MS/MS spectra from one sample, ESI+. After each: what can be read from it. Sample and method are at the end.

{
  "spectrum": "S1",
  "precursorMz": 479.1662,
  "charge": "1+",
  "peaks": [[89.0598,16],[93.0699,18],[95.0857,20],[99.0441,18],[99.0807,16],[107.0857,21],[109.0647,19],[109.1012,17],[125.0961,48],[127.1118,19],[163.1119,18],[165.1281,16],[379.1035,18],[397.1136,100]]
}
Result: Tentative composition C25H28NaO8+. Another ion of the same compound would help confirm this. Confidence 0.52. tR 5.4 min.
Peak assignments: 89.0598: C4H9O2+; 93.0699: C7H9+; 95.0857: C7H11+; 99.0441: C5H7O2+; 99.0807: C6H11O+; 107.0857: C8H11+; 109.0647: C7H9O+; 109.1012: C8H13+; 127.1118: C8H15O+; 163.1119: C11H15O+; 165.1281: C11H17O+

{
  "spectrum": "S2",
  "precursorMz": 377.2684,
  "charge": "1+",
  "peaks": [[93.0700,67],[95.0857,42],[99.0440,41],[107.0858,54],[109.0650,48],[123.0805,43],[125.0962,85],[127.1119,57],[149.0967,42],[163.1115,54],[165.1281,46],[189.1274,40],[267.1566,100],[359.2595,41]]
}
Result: Precursor loses H2O to 359.2595. Low-mass fragments fit 165.1281 C11H17O+, 163.1115 C11H15O+, 149.0967 C10H13O+, 127.1119 C8H15O+, 109.0650 C7H9O+, 107.0858 C8H11+, 99.0440 C5H7O2+, 95.0857 C7H11+, 93.0700 C7H9+. tR 5.5 min.

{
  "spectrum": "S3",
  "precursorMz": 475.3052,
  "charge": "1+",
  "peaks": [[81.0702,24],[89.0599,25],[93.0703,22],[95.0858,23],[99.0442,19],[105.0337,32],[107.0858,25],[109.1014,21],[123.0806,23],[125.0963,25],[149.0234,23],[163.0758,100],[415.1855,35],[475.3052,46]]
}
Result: Low-mass fragments fit 109.1014 C8H13+, 107.0858 C8H11+, 99.0442 C5H7O2+, 95.0858 C7H11+, 93.0703 C7H9+, 89.0599 C4H9O2+, 81.0702 C6H9+. Often a marker: 89.0599 (polyethylene glycol unit); isomers are possible. tR 5.5 min.

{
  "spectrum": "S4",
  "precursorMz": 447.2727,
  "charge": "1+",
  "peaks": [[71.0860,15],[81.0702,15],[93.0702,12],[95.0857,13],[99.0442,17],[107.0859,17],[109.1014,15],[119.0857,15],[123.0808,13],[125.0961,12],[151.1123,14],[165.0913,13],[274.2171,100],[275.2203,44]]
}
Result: Low-mass fragments fit 165.0913 C10H13O2+, 151.1123 C10H15O+, 119.0857 C9H11+, 109.1014 C8H13+, 107.0859 C8H11+, 99.0442 C5H7O2+, 95.0857 C7H11+, 93.0702 C7H9+, 81.0702 C6H9+, 71.0860 C5H11+. tR 5.5 min.

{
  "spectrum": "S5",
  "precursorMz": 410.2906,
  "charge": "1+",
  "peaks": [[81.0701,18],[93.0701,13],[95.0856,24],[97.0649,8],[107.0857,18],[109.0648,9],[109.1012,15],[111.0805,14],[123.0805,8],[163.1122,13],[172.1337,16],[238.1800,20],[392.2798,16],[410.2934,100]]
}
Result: Precursor loses H2O to 392.2798. Tentative formulas, best first: C23H40NO5+, score 0.88. If right, neutral C23H39NO5, [M+H]+. If C23H40NO5+: fragments: 392.2798 C23H38NO4+, 238.1800 C14H24NO2+, 172.1337 C9H18NO2+, 163.1122 C11H15O+, 111.0805 C7H11O+, 109.1012 C8H13+, 109.0648 C7H9O+, 107.0857 C8H11+, 97.0649 C6H9O+, 95.0856 C7H11+, 93.0701 C7H9+, 81.0701 C6H9+. tR 5.5 min.

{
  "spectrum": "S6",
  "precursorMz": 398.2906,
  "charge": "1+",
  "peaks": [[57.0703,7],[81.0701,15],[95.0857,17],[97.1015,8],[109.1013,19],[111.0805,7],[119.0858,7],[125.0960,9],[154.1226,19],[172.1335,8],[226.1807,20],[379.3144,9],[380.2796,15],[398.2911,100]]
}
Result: Tentative composition C22H40NO5+. Confidence 0.76. tR 5.6 min.
Peak assignments: 57.0703: C4H9+; 81.0701: C6H9+; 95.0857: C7H11+; 97.1015: C7H13+; 109.1013: C8H13+; 111.0805: C7H11O+; 119.0858: C9H11+; 154.1226: C9H16NO+; 172.1335: C9H18NO2+; 226.1807: C13H24NO2+; 380.2796: C22H38NO4+ (loss of H2O); 398.2911: C22H40NO5+ precursor

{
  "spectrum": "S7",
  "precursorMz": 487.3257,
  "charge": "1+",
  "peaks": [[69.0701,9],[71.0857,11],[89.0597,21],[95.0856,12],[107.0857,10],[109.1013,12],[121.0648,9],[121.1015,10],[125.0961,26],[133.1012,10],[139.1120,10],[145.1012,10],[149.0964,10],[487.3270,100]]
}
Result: Tentative formulas, best first: C26H47O8+, score 0.78. If right, neutral C26H46O8, [M+H]+. If C26H47O8+: peaks explained: 149.0964 C10H13O+, 145.1012 C11H13+, 139.1120 C9H15O+, 133.1012 C10H13+, 121.0648 C8H9O+, 109.1013 C8H13+, 107.0857 C8H11+, 95.0856 C7H11+, 89.0597 C4H9O2+, 71.0857 C5H11+, 69.0701 C5H9+. tR 5.7 min.

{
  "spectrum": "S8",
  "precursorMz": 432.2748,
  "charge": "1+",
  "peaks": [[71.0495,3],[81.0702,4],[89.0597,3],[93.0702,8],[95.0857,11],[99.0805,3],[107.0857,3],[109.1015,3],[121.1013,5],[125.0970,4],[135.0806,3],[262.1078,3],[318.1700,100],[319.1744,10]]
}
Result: Tentative formulas, best first: C25H38NO5+, score 0.57. If C25H38NO5+: main product ions: 318.1700 C18H24NO4+, 95.0857 C7H11+, 93.0702 C7H9+, 81.0702 C6H9+. tR 5.7 min.

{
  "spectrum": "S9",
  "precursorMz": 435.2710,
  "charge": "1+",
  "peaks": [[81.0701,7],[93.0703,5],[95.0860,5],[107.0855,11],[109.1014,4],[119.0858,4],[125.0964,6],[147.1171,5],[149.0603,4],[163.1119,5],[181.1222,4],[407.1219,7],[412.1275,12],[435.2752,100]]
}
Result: Low-mass fragments fit 163.1119 C11H15O+, 147.1171 C11H15+, 119.0858 C9H11+, 109.1014 C8H13+, 107.0855 C8H11+, 95.0860 C7H11+, 93.0703 C7H9+, 81.0701 C6H9+. tR 5.8 min.

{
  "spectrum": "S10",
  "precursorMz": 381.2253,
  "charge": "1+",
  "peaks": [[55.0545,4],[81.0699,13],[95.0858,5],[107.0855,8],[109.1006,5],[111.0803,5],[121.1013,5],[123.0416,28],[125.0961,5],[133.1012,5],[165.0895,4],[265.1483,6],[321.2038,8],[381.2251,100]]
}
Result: Precursor loses C2H4O2 to 321.2038. Low-mass fragments fit 133.1012 C10H13+, 111.0803 C7H11O+, 109.1006 C8H13+, 107.0855 C8H11+, 95.0858 C7H11+, 81.0699 C6H9+, 55.0545 C4H7+. tR 5.9 min.

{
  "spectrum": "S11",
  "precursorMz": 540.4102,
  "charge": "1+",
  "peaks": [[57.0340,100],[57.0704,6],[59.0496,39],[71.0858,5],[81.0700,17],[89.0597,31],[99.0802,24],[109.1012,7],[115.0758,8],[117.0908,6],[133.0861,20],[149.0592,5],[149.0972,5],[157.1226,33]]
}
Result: Tentative formulas, best first: C27H58NO9+, score 0.58. If right, neutral C27H54O9, [M+NH4]+. If C27H58NO9+: fragment formulas: 157.1226 C9H17O2+, 149.0592 C9H9O2+, 133.0861 C6H13O3+, 117.0908 C6H13O2+, 115.0758 C6H11O2+, 109.1012 C8H13+, 99.0802 C6H11O+, 89.0597 C4H9O2+, 81.0700 C6H9+, 71.0858 C5H11+, 59.0496 C3H7O+, 57.0704 C4H9+, 57.0340 C3H5O+. tR 6.0 min.

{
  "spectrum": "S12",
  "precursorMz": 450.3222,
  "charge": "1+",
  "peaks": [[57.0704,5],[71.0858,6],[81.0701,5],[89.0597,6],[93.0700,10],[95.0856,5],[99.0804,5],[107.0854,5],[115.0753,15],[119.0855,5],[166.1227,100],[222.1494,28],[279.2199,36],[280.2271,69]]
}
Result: Tentative formulas, best first: C26H44NO5+, score 0.63. If C26H44NO5+: assigned ions: 280.2271 C17H30NO2+, 222.1494 C13H20NO2+, 166.1227 C10H16NO+, 119.0855 C9H11+, 115.0753 C6H11O2+, 107.0854 C8H11+, 99.0804 C6H11O+, 95.0856 C7H11+, 93.0700 C7H9+, 81.0701 C6H9+, 71.0858 C5H11+, 57.0704 C4H9+. tR 6.1 min.

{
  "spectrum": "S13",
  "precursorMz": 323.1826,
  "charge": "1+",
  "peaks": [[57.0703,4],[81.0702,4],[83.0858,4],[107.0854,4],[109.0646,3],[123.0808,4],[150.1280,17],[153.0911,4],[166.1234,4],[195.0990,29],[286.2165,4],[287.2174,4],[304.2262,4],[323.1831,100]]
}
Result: Low-mass fragments fit 150.1280 C10H16N+, 109.0646 C7H9O+, 107.0854 C8H11+, 83.0858 C6H11+, 81.0702 C6H9+, 57.0703 C4H9+. tR 6.1 min.

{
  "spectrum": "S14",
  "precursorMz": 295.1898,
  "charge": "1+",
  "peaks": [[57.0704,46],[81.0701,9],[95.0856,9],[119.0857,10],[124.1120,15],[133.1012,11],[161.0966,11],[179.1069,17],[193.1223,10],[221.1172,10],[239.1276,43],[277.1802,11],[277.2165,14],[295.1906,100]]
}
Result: C17H27O4+; most likely C17H26O4 as [M+H]+. No structure assigned. Confidence 0.76. tR 6.3 min.
Possible structures for C17H26O4 [M+H]+ (probability): CC(C)COC(=O)C1C2CC3C1OC(=O)C3(C)C2C(C)C: 0.05; CC(C)COC(=O)C1C2CC3C(C(=O)OC31C)C2C(C)C: 0.04; CC(C)CC12CCC3C(C)CCC4CC(=O)OC(O1)C43O2: 0.04; something else: 0.87
Peak assignments: 57.0704: C4H9+; 81.0701: C6H9+; 95.0856: C7H11+; 119.0857: C9H11+; 133.1012: C10H13+; 161.0966: C11H13O+; 179.1069: C11H15O2+; 193.1223: C12H17O2+; 221.1172: C13H17O3+ (loss of C4H10O); 239.1276: C13H19O4+ (loss of C4H8); 277.1802: C17H25O3+ (loss of H2O); 295.1906: C17H27O4+ precursor

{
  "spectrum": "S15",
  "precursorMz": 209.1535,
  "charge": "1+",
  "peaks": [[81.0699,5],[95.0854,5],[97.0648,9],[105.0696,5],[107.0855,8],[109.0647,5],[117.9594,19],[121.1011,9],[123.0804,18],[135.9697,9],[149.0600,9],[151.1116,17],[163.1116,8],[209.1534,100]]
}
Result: Ion formula C13H21O2+; adduct and structure open. Confidence 1.00. tR 6.3 min.
Peak assignments: 81.0699: C6H9+; 95.0854: C7H11+; 97.0648: C6H9O+; 105.0696: C8H9+; 107.0855: C8H11+; 109.0647: C7H9O+; 151.1116: C10H15O+ (loss of C3H6O); 163.1116: C11H15O+ (loss of C2H6O); 209.1534: C13H21O2+ precursor

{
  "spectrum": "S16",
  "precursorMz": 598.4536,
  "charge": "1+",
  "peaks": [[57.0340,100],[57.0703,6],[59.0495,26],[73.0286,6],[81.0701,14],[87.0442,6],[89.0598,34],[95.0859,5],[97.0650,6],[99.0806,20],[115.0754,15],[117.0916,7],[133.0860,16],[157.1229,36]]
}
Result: C30H64NO10+; most likely C30H60O10 as [M+NH4]+. No structure assigned. Confidence 0.80. tR 6.3 min.
Possible structures for C30H60O10 [M+NH4]+ (probability): C=CCOCC(C)OCC(C)OCC(C)OCC(C)OCC(C)OCC(C)OCC(C)OCC(C)OCC(C)O (in silico): 0.07; C=CCOC(C)COC(C)COC(C)COC(C)COC(C)COC(C)COC(C)COC(C)COC(C)CO (in silico): 0.04; something else: 0.89
Peak assignments: 57.0340: C3H5O+; 57.0703: C4H9+; 59.0495: C3H7O+; 73.0286: C3H5O2+; 81.0701: C6H9+; 87.0442: C4H7O2+; 89.0598: C4H9O2+; 95.0859: C7H11+; 97.0650: C6H9O+; 99.0806: C6H11O+; 115.0754: C6H11O2+; 117.0916: C6H13O2+; 133.0860: C6H13O3+; 157.1229: C9H17O2+

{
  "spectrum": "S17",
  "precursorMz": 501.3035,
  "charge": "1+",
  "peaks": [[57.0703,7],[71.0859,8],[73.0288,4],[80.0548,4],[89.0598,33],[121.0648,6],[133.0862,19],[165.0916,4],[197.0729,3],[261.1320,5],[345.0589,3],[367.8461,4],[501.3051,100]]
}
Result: Low-mass fragments fit 165.0916 C10H13O2+, 133.0862 C6H13O3+, 121.0648 C8H9O+, 89.0598 C4H9O2+, 73.0288 C3H5O2+, 71.0859 C5H11+, 57.0703 C4H9+. Often a marker: 133.0862 (polyethylene glycol unit), 89.0598 (polyethylene glycol unit); isomers are possible. Tentative formulas, best first: C24H46NaO9+, score 0.26. tR 6.4 min.

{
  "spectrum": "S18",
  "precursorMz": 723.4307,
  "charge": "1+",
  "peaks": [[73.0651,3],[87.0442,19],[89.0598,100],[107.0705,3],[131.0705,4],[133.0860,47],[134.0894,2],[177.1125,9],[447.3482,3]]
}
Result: Tentative composition C34H68KO13+. Another ion of the same compound would help confirm this. Confidence 0.57. tR 7.1 min.
Peak assignments: 87.0442: C4H7O2+; 89.0598: C4H9O2+; 131.0705: C6H11O3+; 133.0860: C6H13O3+; 177.1125: C8H17O4+

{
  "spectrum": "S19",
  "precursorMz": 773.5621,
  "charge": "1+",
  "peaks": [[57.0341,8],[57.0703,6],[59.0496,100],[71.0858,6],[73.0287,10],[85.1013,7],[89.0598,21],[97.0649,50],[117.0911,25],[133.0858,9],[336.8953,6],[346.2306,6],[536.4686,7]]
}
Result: Tentatively CC(O)COC(C)COC(C)COC(C)COC(C)COC(C)COC(C)COC(C)COC(C)COC(C)COC(C)COC(C)COC(C)CO (C39H80O14, [M+H]+). Likely class: Organooxygen compounds. Confidence 0.58. tR 7.5 min.
Possible structures for C39H80O14 [M+H]+ (probability): CC(O)COC(C)COC(C)COC(C)COC(C)COC(C)COC(C)COC(C)COC(C)COC(C)COC(C)COC(C)COC(C)CO: 0.58; something else: 0.42
Peak assignments: 57.0341: C3H5O+; 57.0703: C4H9+; 59.0496: C3H7O+; 71.0858: C5H11+; 73.0287: C3H5O2+; 85.1013: C6H13+; 89.0598: C4H9O2+; 97.0649: C6H9O+; 117.0911: C6H13O2+; 133.0858: C6H13O3+

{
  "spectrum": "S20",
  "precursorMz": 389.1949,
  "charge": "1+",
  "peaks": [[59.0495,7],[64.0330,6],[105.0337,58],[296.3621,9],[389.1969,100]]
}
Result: C22H29O6+; most likely C22H28O6 as [M+H]+. No structure assigned. Confidence 0.73. tR 8.5 min.
Possible structures for C22H28O6 [M+H]+ (probability): CC(C)OCCOCc1ccc(OCC(CO)OC(=O)c2ccccc2)cc1 (in silico): 0.10; something else: 0.90
Peak assignments: 59.0495: C3H7O+; 105.0337: C7H5O+; 389.1969: C22H29O6+ precursor

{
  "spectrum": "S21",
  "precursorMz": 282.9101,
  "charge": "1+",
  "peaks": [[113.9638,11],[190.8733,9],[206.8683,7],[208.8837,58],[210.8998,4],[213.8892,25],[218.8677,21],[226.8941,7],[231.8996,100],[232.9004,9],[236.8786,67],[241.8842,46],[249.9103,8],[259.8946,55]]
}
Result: Likely inorganic or metal-containing ion. Confidence 0.80. tR 8.9 min.

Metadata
MS platform: Q Exactive
Sample: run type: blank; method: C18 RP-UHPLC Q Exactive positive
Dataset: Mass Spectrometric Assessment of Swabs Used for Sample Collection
Keywords: Swab, metabolomics, GNPS, feces
